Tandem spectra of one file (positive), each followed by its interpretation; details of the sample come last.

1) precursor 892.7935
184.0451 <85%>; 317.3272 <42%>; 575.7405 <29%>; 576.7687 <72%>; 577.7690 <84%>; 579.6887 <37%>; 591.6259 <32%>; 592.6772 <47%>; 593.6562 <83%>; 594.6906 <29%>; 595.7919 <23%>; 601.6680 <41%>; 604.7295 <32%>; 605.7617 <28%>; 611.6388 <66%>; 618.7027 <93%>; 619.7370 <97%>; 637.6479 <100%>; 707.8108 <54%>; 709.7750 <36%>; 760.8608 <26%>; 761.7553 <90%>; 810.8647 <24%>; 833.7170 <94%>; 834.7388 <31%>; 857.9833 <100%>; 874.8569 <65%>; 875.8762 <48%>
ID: Tentative composition C55H106NO7+. This ion alone may not settle the call. Retention time: 66.9 min.

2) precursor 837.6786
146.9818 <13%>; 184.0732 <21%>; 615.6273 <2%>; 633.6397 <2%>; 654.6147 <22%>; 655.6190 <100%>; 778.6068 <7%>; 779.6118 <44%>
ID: Ion formula C47H95N2NaO6P+; adduct and structure open. Retention time: 66.4 min.
Assigned peaks: 146.9818 C2H5NaO4P+; 778.6068 C44H86NNaO6P+ (loss of C3H9N)

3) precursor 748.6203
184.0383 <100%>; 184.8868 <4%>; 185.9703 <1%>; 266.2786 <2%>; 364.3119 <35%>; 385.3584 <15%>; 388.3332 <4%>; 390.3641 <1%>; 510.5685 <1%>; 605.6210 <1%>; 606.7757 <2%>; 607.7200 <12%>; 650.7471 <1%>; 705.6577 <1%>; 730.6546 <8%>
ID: Candidate ion formulas, none certain: C42H87NO7P+ (61% of fragment height). If right, neutral C42H86NO7P, [M+H]+. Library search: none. Retention time: 66.7 min.

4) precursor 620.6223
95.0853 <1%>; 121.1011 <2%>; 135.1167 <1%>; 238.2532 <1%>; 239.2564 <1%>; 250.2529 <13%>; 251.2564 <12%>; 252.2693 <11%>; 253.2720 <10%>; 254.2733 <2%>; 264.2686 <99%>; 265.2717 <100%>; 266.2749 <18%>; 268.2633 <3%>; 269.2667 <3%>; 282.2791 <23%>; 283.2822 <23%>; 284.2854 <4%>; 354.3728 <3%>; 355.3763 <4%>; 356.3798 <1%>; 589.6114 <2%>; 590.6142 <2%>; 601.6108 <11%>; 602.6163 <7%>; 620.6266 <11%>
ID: Ion formula C41H80NO2+; adduct and structure open. What was isolated is the M+2 isotope of that ion. Retention time: 64.7 min.

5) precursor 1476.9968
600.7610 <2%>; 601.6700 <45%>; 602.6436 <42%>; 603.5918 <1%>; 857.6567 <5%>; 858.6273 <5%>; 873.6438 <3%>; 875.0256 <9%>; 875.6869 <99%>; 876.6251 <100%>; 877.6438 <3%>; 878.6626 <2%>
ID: Tentative composition C81H146NaO17P2+. What was isolated is the M+1 isotope of that ion. Retention time: 65.7 min.

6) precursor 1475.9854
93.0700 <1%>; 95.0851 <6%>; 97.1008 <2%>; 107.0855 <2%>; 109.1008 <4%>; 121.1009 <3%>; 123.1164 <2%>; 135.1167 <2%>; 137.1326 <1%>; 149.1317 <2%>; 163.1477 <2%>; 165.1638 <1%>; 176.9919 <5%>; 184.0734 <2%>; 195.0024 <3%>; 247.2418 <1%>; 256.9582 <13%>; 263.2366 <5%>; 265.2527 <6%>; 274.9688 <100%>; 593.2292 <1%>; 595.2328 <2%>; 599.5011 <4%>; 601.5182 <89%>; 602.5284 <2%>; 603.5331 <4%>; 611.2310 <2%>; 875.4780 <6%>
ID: Tentative composition C81H146NaO17P2+. Class: Glycerophospholipids. Retention time: 65.9 min.
Assigned peaks: 95.0851 C7H11+; 109.1008 C8H13+; 176.9919 C3H7NaO5P+; 256.9582 C3H8NaO8P2+; 263.2366 C18H31O+; 265.2527 C18H33O+; 274.9688 C3H10NaO9P2+

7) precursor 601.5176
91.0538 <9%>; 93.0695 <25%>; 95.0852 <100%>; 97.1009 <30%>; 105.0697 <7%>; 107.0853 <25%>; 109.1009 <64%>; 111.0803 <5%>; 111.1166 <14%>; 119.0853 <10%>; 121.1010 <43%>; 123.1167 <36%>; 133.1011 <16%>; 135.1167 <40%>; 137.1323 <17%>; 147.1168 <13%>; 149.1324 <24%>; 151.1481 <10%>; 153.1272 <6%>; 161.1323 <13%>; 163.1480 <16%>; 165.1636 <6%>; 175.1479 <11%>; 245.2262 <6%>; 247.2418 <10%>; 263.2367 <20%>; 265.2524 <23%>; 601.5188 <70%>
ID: Likely formula C39H70O5 ([M+H-H2O]+, ion C39H69O4+). Retention time: 66.0 min.
Assigned peaks: 91.0538 C7H7+; 93.0695 C7H9+; 95.0852 C7H11+; 97.1009 C7H13+; 105.0697 C8H9+; 107.0853 C8H11+; 109.1009 C8H13+; 111.0803 C7H11O+; 111.1166 C8H15+; 119.0853 C9H11+; 121.1010 C9H13+; 123.1167 C9H15+; 133.1011 C10H13+; 135.1167 C10H15+; 137.1323 C10H17+; 147.1168 C11H15+; 149.1324 C11H17+; 151.1481 C11H19+; 153.1272 C10H17O+; 161.1323 C12H17+; 163.1480 C12H19+; 165.1636 C12H21+; 175.1479 C13H19+; 245.2262 C18H29+; 247.2418 C18H31+; 263.2367 C18H31O+; 265.2524 C18H33O+; 601.5188 precursor

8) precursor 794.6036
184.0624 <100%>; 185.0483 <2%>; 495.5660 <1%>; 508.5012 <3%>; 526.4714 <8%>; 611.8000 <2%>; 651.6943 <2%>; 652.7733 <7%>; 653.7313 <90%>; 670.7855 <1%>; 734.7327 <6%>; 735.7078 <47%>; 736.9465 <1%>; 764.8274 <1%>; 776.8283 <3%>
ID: Tentative composition C46H85NO7P+. Some main peaks are unassigned, so the spectrum may be mixed. Retention time: 66.6 min.

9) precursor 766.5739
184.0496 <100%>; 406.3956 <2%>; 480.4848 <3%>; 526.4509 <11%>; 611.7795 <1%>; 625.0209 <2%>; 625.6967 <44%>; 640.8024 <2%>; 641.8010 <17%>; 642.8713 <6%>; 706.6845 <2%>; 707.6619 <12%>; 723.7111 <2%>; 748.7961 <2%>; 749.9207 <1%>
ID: Tentatively the lipid PC 36:3 (C44H82NO8P, [M+H-H2O]+). This scan alone may not settle the call. Retention time: 64.5 min.

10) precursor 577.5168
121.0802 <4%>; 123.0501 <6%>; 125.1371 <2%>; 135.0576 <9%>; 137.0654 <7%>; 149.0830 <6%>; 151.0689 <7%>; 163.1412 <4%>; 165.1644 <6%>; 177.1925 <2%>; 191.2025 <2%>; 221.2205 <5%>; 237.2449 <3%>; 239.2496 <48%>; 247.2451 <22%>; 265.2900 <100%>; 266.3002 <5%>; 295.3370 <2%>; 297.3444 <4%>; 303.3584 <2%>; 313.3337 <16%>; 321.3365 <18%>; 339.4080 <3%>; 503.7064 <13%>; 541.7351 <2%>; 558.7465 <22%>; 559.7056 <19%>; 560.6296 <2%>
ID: Tentative composition C37H69O4+. Retention time: 66.3 min.

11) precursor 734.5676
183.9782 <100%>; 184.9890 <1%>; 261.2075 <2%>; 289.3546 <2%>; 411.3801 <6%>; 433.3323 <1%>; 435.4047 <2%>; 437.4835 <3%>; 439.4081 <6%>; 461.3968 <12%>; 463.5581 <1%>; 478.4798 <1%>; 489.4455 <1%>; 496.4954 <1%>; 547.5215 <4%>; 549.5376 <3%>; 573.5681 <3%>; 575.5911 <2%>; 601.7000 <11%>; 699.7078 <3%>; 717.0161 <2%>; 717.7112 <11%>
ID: Tentatively the lipid PC 32:0 (C40H80NO8P, [M+H]+). Retention time: 65.6 min.
Assigned peaks: 547.5215 C33H72O3P+

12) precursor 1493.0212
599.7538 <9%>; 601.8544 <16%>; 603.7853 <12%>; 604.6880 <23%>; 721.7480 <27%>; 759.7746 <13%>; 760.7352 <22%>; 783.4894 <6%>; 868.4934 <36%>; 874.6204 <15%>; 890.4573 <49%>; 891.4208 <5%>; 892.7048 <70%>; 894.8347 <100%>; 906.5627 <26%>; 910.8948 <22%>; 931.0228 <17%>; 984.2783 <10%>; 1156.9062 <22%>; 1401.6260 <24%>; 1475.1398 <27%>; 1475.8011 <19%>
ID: Tentative composition C83H148NO17P2+. This scan alone may not settle the call. Some main peaks are unassigned, so the spectrum may be mixed. Retention time: 64.9 min.

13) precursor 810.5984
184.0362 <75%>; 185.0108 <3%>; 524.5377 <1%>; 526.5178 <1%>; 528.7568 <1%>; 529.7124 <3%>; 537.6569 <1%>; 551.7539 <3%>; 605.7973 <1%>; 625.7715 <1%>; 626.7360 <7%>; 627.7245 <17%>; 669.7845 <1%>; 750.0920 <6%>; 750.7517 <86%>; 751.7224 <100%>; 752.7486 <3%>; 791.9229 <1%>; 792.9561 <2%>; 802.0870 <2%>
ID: Tentative composition C46H85NO8P+. Some main peaks are unassigned, so the spectrum may be mixed. Retention time: 67.1 min.

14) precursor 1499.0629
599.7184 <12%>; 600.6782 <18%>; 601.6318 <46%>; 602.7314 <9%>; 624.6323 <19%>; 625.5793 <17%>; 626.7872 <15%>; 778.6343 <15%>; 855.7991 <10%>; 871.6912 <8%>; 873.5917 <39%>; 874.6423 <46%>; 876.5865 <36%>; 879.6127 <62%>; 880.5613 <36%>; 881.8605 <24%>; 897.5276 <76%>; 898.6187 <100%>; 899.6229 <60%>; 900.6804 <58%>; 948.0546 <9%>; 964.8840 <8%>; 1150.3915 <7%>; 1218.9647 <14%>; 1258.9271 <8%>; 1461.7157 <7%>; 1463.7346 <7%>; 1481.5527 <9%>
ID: Tentative composition C83H154NO17P2+. Some main peaks are unassigned, so the spectrum may be mixed. Retention time: 66.9 min.

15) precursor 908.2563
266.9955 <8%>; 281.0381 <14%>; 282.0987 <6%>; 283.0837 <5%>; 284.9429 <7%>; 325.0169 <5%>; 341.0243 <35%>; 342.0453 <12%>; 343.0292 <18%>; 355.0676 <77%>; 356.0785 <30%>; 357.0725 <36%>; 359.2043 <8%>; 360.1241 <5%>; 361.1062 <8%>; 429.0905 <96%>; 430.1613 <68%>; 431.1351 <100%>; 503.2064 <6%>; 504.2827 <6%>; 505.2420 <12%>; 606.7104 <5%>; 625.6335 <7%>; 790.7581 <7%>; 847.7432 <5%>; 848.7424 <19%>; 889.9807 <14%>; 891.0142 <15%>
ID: Reads as siloxane background ion. This scan alone may not settle the call. Retention time: 66.4 min.

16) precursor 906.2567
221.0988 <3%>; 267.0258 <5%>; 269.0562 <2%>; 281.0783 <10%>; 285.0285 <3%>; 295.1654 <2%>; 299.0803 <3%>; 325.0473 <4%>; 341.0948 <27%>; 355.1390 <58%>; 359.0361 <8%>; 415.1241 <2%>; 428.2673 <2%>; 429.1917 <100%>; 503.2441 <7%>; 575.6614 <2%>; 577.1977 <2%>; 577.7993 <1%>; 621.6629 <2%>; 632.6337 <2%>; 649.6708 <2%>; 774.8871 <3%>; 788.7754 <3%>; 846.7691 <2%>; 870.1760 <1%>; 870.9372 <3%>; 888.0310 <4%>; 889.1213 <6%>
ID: Reads as siloxane background ion. This scan alone may not settle the call. Retention time: 66.4 min.

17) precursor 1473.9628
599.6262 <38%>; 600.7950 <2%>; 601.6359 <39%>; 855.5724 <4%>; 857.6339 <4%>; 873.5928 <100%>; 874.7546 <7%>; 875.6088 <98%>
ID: Tentative composition C81H144NaO17P2+. This scan alone may not settle the call. Some main peaks are unassigned, so the spectrum may be mixed. Retention time: 64.9 min.

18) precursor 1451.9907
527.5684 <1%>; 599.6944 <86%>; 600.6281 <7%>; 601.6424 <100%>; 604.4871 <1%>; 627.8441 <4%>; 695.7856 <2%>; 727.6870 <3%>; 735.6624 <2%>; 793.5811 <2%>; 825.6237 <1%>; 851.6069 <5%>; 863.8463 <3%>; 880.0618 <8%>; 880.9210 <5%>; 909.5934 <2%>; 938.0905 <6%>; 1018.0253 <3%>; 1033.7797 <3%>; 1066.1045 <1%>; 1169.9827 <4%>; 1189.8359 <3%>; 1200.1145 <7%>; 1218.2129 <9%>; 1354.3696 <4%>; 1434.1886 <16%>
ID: Tentative composition C81H145O17P2+. This ion alone may not settle the call. Some main peaks are unassigned, so the spectrum may be mixed. Retention time: 64.8 min.

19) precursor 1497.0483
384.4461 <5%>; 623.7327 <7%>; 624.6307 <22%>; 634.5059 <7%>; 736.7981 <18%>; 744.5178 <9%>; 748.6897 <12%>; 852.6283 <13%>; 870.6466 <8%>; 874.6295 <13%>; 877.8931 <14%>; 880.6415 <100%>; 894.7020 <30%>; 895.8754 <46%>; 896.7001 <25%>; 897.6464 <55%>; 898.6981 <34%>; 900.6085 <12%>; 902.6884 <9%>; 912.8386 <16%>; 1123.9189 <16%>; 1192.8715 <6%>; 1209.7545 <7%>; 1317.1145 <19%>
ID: Tentative composition C83H152NO17P2+. Some main peaks are unassigned, so the spectrum may be mixed. Retention time: 66.0 min.

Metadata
Sample origin: Papio anubis
MS platform: LTQ Orbitrap Velos (Thermo Scientific)
Material: fetal cardiac tissue
Study: MetaboLights MTBLS426 - GNPS Sexual dimorphism in the fetal cardiac response to maternal nutrient restriction.
